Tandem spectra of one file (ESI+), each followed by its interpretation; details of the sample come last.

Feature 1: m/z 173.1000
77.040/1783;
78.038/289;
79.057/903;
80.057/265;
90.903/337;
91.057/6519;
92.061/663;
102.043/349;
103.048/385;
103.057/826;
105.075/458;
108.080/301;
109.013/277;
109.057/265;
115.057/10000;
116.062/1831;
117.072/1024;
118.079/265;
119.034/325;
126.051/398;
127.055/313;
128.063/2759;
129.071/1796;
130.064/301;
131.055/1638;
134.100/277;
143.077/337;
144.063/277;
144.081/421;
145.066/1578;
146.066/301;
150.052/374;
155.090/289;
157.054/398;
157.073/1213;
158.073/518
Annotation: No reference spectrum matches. No confident formula. Eluted at 2.4 min.

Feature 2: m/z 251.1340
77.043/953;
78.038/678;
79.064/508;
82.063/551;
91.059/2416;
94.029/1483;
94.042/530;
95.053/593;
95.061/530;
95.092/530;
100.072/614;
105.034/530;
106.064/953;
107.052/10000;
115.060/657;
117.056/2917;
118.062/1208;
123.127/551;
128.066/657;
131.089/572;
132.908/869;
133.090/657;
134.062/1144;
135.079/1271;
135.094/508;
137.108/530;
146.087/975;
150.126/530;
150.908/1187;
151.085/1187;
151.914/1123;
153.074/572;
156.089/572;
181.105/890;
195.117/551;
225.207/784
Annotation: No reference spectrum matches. No confident formula. Low-mass fragments fit 137.108 C8H13N2+, 117.056 C5H9O3+, 95.061 C5H7N2+. Eluted at 2.4 min.

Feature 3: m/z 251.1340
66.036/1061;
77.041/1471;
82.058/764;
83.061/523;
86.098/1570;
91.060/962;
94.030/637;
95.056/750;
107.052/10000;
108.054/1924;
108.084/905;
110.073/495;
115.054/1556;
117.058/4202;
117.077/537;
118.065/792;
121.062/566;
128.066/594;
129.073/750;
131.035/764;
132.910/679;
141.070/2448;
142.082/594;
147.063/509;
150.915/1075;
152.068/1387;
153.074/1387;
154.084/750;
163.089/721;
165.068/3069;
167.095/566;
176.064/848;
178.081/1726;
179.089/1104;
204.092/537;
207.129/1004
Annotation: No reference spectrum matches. No confident formula. Low-mass fragments fit 83.061 C4H7N2+. Eluted at 2.5 min.

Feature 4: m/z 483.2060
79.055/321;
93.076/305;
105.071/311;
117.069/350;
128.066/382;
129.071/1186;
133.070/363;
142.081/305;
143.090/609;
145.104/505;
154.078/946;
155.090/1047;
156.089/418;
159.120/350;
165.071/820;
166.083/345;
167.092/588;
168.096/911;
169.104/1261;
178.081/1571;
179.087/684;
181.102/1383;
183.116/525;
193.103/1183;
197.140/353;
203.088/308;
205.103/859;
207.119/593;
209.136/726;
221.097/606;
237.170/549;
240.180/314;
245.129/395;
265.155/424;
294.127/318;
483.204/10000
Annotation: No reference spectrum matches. No confident formula. Low-mass fragments fit 129.071 C10H9+, 105.071 C8H9+, 79.055 C6H7+. Eluted at 2.5 min.

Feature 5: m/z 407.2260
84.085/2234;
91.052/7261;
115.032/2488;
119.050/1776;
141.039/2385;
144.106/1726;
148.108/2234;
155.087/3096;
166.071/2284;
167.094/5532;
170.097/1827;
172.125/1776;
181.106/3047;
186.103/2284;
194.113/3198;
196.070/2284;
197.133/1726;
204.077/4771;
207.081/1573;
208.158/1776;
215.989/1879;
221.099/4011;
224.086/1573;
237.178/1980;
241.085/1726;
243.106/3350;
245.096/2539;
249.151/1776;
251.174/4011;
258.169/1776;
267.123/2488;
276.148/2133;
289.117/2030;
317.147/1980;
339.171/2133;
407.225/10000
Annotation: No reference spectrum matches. No confident formula. Low-mass fragments fit 170.097 C12H12N+, 155.087 C12H11+. Eluted at 2.5 min.

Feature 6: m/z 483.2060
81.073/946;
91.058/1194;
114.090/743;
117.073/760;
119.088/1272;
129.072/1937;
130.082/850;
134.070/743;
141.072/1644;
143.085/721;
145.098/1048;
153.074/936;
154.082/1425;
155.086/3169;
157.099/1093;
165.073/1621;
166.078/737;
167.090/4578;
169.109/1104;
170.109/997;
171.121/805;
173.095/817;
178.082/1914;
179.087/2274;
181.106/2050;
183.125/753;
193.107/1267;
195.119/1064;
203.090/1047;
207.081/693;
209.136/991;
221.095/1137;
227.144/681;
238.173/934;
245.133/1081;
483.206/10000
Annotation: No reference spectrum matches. No confident formula. Low-mass fragments fit 169.109 C7H13N4O+, 145.098 C6H13N2O2+. Eluted at 2.5 min.

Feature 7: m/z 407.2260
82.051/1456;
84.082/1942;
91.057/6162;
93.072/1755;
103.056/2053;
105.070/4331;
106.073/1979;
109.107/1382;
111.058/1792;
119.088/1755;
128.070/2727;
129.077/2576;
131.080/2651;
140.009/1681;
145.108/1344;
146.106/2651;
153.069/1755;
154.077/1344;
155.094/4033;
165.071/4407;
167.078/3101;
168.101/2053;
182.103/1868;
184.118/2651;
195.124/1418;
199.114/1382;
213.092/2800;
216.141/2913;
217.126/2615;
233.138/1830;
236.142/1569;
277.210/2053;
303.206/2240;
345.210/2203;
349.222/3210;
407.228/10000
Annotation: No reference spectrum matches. No confident formula. Low-mass fragments fit 155.094 C6H11N4O+, 105.070 C8H9+, 84.082 C5H10N+. Commonly read as 84.082 (lysine or pipecolate immonium), though other structures fit. Eluted at 2.5 min.

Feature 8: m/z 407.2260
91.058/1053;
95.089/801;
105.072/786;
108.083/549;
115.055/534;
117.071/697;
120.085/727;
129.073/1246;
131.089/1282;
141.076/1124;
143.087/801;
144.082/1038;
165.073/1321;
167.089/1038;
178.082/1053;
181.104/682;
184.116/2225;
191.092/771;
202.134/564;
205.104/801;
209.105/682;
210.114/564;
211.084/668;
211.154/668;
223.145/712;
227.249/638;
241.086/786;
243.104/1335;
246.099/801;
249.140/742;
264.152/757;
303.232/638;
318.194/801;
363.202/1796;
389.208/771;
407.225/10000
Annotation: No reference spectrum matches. No confident formula. Low-mass fragments fit 144.082 C10H10N+, 143.087 C11H11+, 117.071 C9H9+, 115.055 C9H7+. Eluted at 2.5 min.

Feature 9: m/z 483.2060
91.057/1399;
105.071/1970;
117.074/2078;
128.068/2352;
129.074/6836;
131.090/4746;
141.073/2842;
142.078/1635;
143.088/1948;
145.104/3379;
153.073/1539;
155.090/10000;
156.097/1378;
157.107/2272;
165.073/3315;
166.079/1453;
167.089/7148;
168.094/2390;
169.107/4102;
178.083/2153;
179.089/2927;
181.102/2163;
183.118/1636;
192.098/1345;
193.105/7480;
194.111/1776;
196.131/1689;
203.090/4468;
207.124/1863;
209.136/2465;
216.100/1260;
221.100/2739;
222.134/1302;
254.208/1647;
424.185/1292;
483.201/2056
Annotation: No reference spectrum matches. No confident formula. Low-mass fragments fit 105.071 C8H9+. Eluted at 2.5 min.

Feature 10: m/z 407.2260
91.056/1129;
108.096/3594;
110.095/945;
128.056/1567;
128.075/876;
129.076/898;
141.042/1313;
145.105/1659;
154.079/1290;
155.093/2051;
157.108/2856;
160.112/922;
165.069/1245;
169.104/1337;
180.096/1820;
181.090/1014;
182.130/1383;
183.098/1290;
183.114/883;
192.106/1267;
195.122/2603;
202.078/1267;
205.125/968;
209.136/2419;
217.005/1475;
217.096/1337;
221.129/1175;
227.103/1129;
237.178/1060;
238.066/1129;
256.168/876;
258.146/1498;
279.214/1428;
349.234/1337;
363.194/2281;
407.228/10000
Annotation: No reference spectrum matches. No confident formula. Low-mass fragments fit 155.093 C6H11N4O+, 91.056 C7H7+. Commonly read as 91.056 (benzyl or tropylium), though other structures fit. Eluted at 2.5 min.

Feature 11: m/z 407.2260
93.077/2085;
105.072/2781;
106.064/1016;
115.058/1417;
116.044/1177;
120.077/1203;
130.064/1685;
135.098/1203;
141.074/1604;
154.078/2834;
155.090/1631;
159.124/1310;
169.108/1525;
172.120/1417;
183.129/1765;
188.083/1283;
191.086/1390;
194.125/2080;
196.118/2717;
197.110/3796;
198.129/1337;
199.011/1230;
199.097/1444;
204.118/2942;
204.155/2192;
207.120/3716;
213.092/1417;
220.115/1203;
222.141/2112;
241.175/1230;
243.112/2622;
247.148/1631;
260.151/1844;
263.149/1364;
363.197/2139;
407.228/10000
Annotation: The ion at 204.118 would be the monomer if this is a proton-bound dimer. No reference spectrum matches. No confident formula. Low-mass fragments fit 172.120 C6H14N5O+. Eluted at 2.6 min.

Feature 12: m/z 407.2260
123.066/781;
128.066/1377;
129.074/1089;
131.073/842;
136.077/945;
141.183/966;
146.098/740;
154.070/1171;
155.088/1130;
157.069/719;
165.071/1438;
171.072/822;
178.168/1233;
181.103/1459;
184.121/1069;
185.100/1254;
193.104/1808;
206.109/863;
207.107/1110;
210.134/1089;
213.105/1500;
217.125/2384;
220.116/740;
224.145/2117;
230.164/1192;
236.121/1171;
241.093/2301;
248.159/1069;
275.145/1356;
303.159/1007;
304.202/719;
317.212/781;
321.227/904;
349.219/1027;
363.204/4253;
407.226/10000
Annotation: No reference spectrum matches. No confident formula. Low-mass fragments fit 146.098 C10H12N+, 136.077 C8H10NO+. Commonly read as 136.077 (tyrosine immonium), though other structures fit. Eluted at 2.6 min.

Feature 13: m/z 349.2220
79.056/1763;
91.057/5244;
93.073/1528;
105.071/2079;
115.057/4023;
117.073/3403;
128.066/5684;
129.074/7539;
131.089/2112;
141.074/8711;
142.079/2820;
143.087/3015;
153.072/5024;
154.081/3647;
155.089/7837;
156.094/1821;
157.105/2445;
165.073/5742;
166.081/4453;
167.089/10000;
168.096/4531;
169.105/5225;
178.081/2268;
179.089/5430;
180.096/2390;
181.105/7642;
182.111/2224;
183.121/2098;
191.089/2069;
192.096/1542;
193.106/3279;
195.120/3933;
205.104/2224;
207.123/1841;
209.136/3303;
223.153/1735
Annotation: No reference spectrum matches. No confident formula. Low-mass fragments fit 105.071 C8H9+. Eluted at 2.6 min.

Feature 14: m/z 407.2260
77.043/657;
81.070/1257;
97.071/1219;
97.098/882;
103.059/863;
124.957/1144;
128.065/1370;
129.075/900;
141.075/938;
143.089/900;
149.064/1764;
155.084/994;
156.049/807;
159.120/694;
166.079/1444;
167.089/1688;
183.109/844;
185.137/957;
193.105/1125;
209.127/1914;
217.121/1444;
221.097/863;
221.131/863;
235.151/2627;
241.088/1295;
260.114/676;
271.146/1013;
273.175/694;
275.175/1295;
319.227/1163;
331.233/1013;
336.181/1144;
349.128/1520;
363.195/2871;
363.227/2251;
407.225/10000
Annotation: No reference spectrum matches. No confident formula. Low-mass fragments fit 81.070 C6H9+. Eluted at 2.6 min.

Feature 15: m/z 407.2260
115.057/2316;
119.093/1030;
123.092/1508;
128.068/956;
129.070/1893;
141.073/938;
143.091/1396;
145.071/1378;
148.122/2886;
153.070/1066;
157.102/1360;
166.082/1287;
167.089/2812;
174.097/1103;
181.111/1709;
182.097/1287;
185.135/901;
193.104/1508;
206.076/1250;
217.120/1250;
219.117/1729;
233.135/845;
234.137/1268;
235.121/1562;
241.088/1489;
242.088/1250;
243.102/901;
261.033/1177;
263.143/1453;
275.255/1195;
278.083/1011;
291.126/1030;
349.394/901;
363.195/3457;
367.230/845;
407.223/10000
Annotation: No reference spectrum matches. No confident formula. Low-mass fragments fit 157.102 C12H13+, 129.070 C10H9+, 123.092 C7H11N2+. Eluted at 2.6 min.

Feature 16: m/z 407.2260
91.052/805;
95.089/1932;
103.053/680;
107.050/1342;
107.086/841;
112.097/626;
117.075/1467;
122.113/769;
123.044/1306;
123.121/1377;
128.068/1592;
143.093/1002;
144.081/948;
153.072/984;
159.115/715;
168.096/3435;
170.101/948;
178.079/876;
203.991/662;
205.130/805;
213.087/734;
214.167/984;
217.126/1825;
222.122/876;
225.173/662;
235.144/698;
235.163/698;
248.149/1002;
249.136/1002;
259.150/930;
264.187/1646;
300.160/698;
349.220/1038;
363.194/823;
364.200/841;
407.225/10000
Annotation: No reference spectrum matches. No confident formula. Low-mass fragments fit 143.093 C5H11N4O+, 107.086 C8H11+, 107.050 C7H7O+. Eluted at 2.6 min.

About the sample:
Organism: Bacillus velezensis
Instrument: Xevo G2 Q-Tof
Preparation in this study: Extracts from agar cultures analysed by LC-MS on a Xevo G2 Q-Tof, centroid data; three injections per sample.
Sample metadata: treatment: monoculture (no co-culture partner); medium: LB
Dataset: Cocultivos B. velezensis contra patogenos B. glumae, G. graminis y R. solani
Keywords: coculture
